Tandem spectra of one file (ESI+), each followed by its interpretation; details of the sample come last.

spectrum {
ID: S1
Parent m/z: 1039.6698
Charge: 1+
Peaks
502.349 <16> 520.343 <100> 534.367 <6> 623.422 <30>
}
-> Best ion formula, uncertain: C52H101N2O14P2+. A better scan would help confirm this. Much of the strong signal is not assigned to this ion. RT 6.8 min.

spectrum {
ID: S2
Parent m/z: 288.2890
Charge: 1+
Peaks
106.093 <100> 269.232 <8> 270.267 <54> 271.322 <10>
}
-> Best ion formula, uncertain: C17H38NO2+. RT 7.6 min.

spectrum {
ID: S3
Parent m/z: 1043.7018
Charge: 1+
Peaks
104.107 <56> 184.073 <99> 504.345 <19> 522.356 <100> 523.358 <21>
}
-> The ion is C52H105N2O14P2+. Estimated probability 0.99. RT 7.7 min.
Peaks: 184.073 = C5H15NO4P+; 104.107 = C5H14NO+

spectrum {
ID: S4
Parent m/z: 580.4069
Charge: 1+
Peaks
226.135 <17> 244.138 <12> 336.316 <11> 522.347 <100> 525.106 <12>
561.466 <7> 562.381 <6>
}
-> Best ion formula, uncertain: C28H59N3O7P+. A better scan would help confirm this. RT 7.7 min.

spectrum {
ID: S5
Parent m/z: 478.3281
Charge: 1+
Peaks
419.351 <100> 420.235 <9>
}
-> The ion is C24H49NO6P+. A better scan would help confirm this. RT 7.4 min.

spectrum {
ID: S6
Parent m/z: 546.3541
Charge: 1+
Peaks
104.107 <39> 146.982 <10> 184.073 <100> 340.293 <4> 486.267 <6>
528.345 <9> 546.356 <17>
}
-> Probably LPC 20:3, C28H52NO7P, as [M+H]+. Estimated probability 0.71. RT 7.3 min.
Peaks: 546.356 = C28H53NO7P+ (precursor); 528.345 = C28H51NO6P+; 184.073 = C5H15NO4P+; 104.107 = C5H14NO+

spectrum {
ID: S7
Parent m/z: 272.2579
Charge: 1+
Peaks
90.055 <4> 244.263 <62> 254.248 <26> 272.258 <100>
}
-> Likely formula C16H33NO2 ([M+H]+, ion C16H34NO2+). Estimated probability 0.84. RT 7.0 min.
Peaks: 272.258 = C16H34NO2+ (precursor); 254.248 = C16H32NO+; 244.263 = C15H34NO+; 90.055 = C3H8NO2+

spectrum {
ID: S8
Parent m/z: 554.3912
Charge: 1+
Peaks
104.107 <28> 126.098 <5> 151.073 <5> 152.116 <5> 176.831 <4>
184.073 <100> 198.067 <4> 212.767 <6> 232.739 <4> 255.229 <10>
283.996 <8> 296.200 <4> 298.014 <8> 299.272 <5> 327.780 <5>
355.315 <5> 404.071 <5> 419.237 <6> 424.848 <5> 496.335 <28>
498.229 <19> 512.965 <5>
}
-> Best ion formula, uncertain: C26H57N3O7P+. A better scan would help confirm this. Estimated probability 0.71. RT 7.4 min.
Peaks: 299.272 = C22H35+; 296.200 = C20H26NO+; 184.073 = C5H15NO4P+; 104.107 = C5H14NO+

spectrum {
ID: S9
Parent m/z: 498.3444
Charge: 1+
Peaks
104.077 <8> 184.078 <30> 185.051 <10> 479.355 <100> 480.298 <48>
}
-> Best ion formula, uncertain: C24H51NO7P+. What was isolated is the M+2 isotope of that ion. RT 7.6 min.

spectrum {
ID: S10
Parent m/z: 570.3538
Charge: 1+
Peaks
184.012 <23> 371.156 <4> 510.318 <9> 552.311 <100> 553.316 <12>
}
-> The ion is C30H53NO7P+. A better scan would help confirm this. Much of the strong signal is not assigned to this ion. RT 6.9 min.

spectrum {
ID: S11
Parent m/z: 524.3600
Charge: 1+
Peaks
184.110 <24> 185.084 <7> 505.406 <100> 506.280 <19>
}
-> Best ion formula, uncertain: C26H53NO7P+. What was isolated is the M+2 isotope of that ion. RT 7.6 min.

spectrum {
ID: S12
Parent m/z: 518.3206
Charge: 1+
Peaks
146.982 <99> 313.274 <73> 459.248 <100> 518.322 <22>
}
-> Tentatively the lipid LPC 16:0 (C24H50NO7P, [M+Na]+). Estimated probability 0.64. RT 7.2 min.
Peaks: 518.322 = C24H50NNaO7P+ (precursor); 459.248 = C21H41NaO7P+; 313.274 = C19H37O3+; 146.982 = C2H5NaO4P+

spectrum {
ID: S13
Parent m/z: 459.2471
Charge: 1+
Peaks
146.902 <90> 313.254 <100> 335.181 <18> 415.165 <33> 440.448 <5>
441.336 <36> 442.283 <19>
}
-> Best ion formula, uncertain: C21H41NaO7P+. A better scan would help confirm this. RT 7.5 min.

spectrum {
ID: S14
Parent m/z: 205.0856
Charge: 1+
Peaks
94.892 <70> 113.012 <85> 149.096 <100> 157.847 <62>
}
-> Best ion formula, uncertain: C12H13O3+. RT 7.2 min.

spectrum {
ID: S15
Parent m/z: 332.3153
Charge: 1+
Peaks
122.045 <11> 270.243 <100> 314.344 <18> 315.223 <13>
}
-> Best ion formula, uncertain: C19H42NO3+. Estimated probability 0.72. RT 6.8 min.
Peaks: 270.243 = C16H32NO2+
Ranked candidates for C19H38O3 [M+NH4]+: methyl 8-hydroxyoctadecanoate, CCCCCCCCCCC(O)CCCCCCC(=O)OC 0.21; methyl 10-hydroxyoctadecanoate, CCCCCCCCC(O)CCCCCCCCC(=O)OC 0.05; Octadecanoic acid, 7-hydroxy-, methyl ester, CCCCCCCCCCCC(O)CCCCCC(=O)OC 0.05; methyl (9R)-9-hydroxyoctadecanoate, CCCCCCCCCC(O)CCCCCCCC(=O)OC 0.05; methyl 13-hydroxyoctadecanoate, CCCCCC(O)CCCCCCCCCCCC(=O)OC 0.04; none of these 0.60

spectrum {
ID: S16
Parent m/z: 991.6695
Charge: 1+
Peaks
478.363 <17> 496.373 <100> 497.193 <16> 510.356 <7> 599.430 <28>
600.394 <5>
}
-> The ion is C48H101N2O14P2+. A better scan would help confirm this. Estimated probability 0.96. RT 7.4 min.

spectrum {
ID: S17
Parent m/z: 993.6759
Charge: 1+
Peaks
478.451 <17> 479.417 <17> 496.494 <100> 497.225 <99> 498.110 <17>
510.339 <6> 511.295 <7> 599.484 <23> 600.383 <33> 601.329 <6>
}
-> Best ion formula, uncertain: C48H101N2O14P2+. What was isolated is the M+2 isotope of that ion. RT 7.4 min.

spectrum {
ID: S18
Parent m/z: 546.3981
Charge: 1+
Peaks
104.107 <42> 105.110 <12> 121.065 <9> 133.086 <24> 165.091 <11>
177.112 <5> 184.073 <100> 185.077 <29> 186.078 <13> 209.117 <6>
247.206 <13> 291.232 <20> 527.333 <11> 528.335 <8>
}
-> Fragments with one fitting formula: 165.091 C10H13O2+, 133.086 C6H13O3+, 121.065 C8H9O+, 104.107 C5H14NO+. Often a marker: 133.086 (polyethylene glycol unit), 104.107 (choline); isomers are possible. Formula: undetermined. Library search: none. RT 6.6 min.

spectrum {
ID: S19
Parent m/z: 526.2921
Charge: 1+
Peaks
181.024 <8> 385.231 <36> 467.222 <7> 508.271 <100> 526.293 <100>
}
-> The ion is C27H45NO7P+. A better scan would help confirm this. RT 6.7 min.

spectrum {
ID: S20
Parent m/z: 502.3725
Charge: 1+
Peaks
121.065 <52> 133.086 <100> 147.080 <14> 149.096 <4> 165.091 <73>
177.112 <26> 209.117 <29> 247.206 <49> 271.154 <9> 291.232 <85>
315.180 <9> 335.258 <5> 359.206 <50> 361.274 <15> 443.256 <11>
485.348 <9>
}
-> [M+NH4]+ of C27H48O7; a weak lead is CCCCCCCCCc1ccc(OCCOCCOCCOCCOCCOCCO)cc1 or something close to it. Likely class: Benzene and substituted derivatives. Estimated probability 0.51. RT 6.6 min.
Peaks: 485.348 = C27H49O7+; 359.206 = C18H31O7+; 315.180 = C16H27O6+; 271.154 = C14H23O5+; 247.206 = C17H27O+; 209.117 = C12H17O3+; 165.091 = C10H13O2+; 149.096 = C10H13O+; 147.080 = C10H11O+; 121.065 = C8H9O+
Ranked candidates for C27H48O7 [M+NH4]+: CCCCCCCCCc1ccc(OCCOCCOCCOCCOCCOCCO)cc1 0.37; CCCCCCC(C)(C)c1ccc(OCCOCCOCCOCCOCCOCCO)cc1 0.29; CCC(C)CCC(CC)c1ccc(OCCOCCOCCOCCOCCOCCO)cc1 0.04; none of these 0.30

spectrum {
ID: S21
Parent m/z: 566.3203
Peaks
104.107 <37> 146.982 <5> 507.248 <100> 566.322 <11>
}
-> Probably LPC 20:4, C28H50NO7P, as [M+Na]+. Estimated probability 0.89. RT 6.6 min.
Peaks: 566.322 = C28H50NNaO7P+ (precursor); 507.248 = C25H41NaO7P+; 146.982 = C2H5NaO4P+; 104.107 = C5H14NO+

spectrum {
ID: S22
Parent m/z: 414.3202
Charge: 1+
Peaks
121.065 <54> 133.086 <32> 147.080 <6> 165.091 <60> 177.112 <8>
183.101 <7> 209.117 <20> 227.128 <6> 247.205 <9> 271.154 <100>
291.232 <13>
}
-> Likely formula C23H40O5 ([M+NH4]+, ion C23H44NO5+). Estimated probability 0.97. RT 6.9 min.
Peaks: 271.154 = C14H23O5+; 227.128 = C12H19O4+; 209.117 = C12H17O3+; 183.101 = C10H15O3+; 165.091 = C10H13O2+; 147.080 = C10H11O+; 121.065 = C8H9O+
Ranked candidates for C23H40O5 [M+NH4]+: CCCCCCC(C)(C)c1ccc(OCCOCCOCCOCCO)cc1 0.30; none of these 0.70

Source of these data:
Sample origin: Homo sapiens
Study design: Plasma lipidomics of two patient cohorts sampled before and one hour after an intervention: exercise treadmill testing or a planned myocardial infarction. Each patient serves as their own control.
Extract: modified Folch chloroform/methanol
Material: plasma
Method: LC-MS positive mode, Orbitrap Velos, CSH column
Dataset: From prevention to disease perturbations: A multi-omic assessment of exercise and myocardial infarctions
